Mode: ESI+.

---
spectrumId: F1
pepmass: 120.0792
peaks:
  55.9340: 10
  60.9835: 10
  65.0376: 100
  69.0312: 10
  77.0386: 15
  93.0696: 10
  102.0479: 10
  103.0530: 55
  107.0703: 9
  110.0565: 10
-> Best ion formula, uncertain: C8H10N+. A better scan would help confirm this. Retention time: 3.4 min.
Peak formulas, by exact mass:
m/z 103.0530 C8H7+ loss of NH3
m/z 93.0696 C7H9+ loss of HCN
m/z 77.0386 C6H5+ loss of C2H5N
m/z 65.0376 C5H5+ loss of C3H5N

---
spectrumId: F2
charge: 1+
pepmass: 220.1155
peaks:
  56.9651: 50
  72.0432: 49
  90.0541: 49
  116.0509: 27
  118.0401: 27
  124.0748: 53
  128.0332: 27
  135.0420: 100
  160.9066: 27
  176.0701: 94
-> Best ion formula, uncertain: C9H18NO5+. Retention time: 3.5 min.

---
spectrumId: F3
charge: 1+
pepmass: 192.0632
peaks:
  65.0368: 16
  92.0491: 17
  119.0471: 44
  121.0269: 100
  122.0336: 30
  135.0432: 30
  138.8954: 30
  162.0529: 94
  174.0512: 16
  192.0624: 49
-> Best ion formula, uncertain: C10H10NO3+. A better scan would help confirm this. Retention time: 3.6 min.
Peak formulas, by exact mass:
m/z 192.0624 C10H10NO3+ (precursor)
m/z 162.0529 C9H8NO2+ loss of CH2O
m/z 135.0432 C8H7O2+ loss of C2H3NO
m/z 121.0269 C7H5O2+ loss of C3H5NO
m/z 119.0471 C8H7O+ loss of C2H3NO2
m/z 92.0491 C6H6N+

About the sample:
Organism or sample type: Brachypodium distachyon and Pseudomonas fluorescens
Acquired on: 6520 Quadrupole Time-of-Flight LC/MS
Strain: Bd21 and SBW25
Material: plant growth solution
Title: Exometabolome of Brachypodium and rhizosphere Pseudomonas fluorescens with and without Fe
Keywords: Grass, Pseudomonas, Iron deficiency, Phytosiderophore
